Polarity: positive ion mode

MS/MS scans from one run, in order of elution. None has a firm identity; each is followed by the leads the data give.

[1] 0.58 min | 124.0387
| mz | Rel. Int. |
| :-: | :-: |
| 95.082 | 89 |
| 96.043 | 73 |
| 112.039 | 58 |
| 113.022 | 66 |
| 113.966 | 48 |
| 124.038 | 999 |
Ion formula probably C6H6NO2+. This scan alone may not settle the call.

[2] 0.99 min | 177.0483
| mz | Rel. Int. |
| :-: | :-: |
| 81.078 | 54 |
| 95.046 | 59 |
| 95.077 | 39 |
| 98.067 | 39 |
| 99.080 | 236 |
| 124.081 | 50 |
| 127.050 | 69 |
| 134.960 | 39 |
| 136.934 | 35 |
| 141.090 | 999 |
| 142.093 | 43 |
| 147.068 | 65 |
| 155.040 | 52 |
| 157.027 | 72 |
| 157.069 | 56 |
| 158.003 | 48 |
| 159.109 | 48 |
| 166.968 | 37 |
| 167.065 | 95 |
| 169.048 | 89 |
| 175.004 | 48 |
No annotation.

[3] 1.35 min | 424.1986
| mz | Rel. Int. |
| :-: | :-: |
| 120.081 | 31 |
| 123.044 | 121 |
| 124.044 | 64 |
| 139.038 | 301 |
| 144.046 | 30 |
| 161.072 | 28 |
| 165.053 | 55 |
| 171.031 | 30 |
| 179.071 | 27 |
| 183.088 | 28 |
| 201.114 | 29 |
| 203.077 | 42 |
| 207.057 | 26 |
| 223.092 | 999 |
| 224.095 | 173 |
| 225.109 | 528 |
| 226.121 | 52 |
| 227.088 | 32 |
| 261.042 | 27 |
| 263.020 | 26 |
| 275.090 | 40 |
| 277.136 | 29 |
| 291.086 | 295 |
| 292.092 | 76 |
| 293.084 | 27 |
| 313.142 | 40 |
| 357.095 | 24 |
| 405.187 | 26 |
Fragments with one fitting formula: 139.038 C7H7O3+, 123.044 C7H7O2+.

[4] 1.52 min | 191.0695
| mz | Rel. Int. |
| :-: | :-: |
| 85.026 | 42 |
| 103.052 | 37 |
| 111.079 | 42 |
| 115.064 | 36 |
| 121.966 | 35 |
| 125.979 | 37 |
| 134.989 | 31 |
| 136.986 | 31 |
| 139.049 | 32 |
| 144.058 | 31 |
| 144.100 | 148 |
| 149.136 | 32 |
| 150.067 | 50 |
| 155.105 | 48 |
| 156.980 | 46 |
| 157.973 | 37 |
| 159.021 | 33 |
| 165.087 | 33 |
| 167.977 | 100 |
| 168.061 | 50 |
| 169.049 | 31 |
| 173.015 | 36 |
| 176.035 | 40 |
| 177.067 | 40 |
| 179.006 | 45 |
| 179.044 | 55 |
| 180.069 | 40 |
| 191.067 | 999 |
No confident match or formula.

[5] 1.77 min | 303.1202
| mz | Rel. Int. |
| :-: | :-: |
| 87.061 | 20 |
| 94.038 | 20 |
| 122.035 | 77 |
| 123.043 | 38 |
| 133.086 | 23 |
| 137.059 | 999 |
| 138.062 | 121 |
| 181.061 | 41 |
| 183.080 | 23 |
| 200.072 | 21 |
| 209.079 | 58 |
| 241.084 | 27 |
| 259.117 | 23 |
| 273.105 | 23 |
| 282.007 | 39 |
No confident match or formula.

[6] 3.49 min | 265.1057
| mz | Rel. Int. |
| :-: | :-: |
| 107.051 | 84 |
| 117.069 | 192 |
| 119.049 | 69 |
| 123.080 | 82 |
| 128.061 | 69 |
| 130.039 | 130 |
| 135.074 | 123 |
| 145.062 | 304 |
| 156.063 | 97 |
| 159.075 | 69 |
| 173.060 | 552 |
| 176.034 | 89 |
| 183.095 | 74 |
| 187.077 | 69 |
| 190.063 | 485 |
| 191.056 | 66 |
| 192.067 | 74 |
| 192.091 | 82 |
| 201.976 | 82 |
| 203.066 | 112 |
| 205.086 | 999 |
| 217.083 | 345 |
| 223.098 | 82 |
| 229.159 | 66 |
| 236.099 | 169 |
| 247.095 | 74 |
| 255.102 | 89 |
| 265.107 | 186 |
Ion formula C14H17O5+; adduct and structure open. This scan alone may not settle the call.

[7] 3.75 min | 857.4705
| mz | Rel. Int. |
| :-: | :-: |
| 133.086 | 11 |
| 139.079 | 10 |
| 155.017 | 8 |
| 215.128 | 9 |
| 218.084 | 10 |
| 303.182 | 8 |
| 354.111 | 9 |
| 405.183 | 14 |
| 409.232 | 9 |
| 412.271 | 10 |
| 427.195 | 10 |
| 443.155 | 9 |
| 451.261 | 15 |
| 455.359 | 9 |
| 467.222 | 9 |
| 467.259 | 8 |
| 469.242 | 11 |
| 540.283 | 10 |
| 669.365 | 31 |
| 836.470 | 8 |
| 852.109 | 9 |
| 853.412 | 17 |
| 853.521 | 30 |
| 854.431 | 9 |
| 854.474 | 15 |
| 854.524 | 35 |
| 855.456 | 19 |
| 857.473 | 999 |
Fragments with one fitting formula: 133.086 C6H13O3+. Possible markers: 133.086 (polyethylene glycol unit).

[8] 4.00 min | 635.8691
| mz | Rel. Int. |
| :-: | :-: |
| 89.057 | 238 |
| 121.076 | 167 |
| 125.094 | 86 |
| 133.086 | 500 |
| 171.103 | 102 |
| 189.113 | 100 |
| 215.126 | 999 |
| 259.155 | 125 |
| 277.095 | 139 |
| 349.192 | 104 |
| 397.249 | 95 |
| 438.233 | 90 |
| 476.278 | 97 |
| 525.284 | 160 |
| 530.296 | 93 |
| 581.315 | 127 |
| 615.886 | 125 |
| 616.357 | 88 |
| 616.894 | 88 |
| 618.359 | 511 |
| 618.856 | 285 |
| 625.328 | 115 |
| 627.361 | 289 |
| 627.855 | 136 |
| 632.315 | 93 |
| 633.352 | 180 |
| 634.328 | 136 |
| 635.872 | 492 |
Fragments with one fitting formula: 133.086 C6H13O3+, 121.076 C7H9N2+. Possible markers: 133.086 (polyethylene glycol unit).

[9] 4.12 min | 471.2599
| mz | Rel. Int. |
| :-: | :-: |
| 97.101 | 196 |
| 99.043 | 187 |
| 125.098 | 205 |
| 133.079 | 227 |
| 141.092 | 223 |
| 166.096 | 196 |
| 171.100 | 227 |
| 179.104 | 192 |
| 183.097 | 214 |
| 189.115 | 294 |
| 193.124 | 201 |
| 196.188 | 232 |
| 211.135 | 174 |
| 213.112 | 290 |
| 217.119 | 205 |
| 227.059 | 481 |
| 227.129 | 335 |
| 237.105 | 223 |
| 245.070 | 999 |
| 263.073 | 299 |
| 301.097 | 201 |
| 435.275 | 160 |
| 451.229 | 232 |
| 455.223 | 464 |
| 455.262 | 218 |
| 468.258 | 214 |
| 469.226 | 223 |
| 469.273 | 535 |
Ion formula probably C24H39O9+. This scan alone may not settle the call.

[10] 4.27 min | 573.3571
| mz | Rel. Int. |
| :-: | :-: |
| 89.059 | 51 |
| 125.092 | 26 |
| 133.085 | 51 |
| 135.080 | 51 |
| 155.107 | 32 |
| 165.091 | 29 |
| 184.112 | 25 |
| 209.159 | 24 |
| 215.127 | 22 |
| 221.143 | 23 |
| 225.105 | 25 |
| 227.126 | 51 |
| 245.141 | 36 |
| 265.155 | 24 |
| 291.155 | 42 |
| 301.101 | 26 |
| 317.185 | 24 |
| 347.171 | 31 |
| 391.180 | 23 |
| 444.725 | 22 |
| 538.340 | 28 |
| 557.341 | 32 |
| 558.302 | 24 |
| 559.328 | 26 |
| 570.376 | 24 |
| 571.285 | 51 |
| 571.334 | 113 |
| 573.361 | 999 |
Fragments with one fitting formula: 165.091 C10H13O2+, 135.080 C9H11O+, 89.059 C4H9O2+. Possible markers: 89.059 (polyethylene glycol unit).

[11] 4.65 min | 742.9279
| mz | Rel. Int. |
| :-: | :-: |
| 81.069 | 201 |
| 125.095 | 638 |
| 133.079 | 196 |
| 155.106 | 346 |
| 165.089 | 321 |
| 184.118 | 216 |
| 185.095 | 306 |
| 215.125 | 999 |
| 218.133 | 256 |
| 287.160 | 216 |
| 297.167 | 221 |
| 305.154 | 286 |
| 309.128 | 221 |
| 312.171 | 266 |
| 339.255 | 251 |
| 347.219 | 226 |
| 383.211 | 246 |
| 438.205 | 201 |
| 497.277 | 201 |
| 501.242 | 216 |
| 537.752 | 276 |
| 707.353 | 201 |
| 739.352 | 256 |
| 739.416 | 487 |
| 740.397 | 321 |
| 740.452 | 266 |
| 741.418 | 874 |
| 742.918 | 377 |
Fragments with one fitting formula: 155.106 C9H15O2+, 81.069 C6H9+.

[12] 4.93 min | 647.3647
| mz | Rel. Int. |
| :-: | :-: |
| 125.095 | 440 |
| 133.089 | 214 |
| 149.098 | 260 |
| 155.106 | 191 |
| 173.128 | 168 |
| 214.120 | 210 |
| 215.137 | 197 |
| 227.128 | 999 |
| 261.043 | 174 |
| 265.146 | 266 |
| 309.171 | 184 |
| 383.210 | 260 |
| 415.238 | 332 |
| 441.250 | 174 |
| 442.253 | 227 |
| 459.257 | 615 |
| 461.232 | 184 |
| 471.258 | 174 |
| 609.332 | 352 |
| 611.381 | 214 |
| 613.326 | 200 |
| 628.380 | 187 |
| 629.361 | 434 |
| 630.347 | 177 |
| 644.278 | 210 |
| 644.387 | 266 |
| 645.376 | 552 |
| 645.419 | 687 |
Fragments with one fitting formula: 173.128 C8H17N2O2+, 155.106 C9H15O2+, 125.095 C8H13O+.

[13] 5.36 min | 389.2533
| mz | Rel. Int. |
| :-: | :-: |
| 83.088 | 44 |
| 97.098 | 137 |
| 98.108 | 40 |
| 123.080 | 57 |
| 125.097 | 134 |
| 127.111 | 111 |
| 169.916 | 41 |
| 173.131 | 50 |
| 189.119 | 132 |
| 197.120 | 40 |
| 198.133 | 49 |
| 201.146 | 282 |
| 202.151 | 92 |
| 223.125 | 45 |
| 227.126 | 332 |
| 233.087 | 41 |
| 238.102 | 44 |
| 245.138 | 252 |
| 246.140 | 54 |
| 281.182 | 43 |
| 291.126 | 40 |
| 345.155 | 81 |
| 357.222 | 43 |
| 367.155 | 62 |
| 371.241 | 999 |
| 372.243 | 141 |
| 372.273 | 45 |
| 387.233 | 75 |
Ion formula probably C20H37O7+. This ion alone may not settle the call. (p = 0.75)

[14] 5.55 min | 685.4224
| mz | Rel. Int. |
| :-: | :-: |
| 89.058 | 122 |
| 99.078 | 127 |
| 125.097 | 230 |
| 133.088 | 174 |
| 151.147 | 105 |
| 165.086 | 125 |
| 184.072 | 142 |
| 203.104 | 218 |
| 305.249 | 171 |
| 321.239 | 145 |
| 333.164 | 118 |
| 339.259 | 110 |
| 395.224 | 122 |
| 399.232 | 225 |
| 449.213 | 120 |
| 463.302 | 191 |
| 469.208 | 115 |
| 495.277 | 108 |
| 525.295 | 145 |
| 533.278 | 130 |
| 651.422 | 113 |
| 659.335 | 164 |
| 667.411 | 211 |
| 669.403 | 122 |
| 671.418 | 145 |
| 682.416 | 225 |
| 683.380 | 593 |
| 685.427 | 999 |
Fragments with one fitting formula: 151.147 C11H19+.

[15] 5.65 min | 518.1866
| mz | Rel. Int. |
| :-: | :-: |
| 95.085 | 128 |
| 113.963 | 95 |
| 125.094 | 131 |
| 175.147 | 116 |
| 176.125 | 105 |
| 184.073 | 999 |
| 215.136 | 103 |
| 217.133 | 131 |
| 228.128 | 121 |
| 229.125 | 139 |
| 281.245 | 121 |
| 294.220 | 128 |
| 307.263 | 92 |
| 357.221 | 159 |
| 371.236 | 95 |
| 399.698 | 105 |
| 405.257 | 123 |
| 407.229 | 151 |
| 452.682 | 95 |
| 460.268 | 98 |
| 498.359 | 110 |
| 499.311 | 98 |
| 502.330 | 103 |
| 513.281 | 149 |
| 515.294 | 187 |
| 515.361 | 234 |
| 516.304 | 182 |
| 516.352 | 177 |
Fragments with one fitting formula: 95.085 C7H11+.

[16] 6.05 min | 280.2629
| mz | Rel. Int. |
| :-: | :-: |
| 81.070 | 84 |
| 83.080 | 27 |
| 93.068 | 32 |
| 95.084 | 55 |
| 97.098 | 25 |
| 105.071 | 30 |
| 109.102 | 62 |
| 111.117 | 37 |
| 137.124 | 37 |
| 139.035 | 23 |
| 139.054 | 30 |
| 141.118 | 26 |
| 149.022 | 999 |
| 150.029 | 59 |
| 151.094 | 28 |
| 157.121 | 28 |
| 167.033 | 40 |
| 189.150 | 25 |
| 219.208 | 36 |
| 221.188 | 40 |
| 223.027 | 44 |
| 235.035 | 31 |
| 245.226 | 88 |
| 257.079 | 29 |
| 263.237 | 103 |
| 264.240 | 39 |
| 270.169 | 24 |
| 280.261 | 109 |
Fragment formulas: 245.226 C18H29+, 81.070 C6H9+. Ion formula probably C18H34NO+. Much of the strong signal is not assigned to this ion.

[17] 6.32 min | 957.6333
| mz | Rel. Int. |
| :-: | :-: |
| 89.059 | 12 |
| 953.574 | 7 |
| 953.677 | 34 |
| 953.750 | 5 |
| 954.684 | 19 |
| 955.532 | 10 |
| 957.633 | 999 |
Ion formula probably C46H94NaO18+. This ion alone may not settle the call.

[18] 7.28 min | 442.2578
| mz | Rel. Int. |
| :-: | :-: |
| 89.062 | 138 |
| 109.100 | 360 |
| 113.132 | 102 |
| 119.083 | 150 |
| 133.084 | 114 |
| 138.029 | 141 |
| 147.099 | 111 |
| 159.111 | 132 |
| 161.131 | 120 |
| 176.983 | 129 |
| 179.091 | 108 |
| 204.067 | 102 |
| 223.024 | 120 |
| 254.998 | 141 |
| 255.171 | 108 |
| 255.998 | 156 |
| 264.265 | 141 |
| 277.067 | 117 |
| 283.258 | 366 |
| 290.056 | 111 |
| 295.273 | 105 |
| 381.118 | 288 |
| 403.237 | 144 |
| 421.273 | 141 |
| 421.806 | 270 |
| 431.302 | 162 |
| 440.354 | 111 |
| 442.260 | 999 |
Fragments with one fitting formula: 161.131 C12H17+, 113.132 C8H17+, 109.100 C8H13+.

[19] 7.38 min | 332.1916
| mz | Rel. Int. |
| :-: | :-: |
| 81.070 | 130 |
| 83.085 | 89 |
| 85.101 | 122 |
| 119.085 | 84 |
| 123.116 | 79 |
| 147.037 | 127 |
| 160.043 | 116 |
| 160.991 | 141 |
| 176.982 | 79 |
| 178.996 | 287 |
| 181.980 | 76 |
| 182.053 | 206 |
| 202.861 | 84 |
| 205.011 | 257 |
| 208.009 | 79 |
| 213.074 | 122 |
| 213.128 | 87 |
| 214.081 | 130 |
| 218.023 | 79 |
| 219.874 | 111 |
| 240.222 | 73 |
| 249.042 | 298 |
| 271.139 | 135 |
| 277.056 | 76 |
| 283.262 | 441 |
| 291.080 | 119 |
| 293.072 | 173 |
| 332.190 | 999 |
Fragments with one fitting formula: 119.085 C9H11+, 85.101 C6H13+, 83.085 C6H11+.
